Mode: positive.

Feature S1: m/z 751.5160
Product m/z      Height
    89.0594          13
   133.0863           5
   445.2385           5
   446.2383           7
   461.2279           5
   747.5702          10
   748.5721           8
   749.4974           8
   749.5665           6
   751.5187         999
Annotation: Tentative composition C37H76NaO13+. Another ion of the same compound would help confirm this. tR 6.7 min.

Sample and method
Sample origin: Homo sapiens
Acquired on: maXis
Study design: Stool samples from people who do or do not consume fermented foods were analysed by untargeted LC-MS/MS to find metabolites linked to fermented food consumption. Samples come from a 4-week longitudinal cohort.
Material: feces
Study: Danone fermentation study
Keywords: fecal, fermentation, fermented foods
Repository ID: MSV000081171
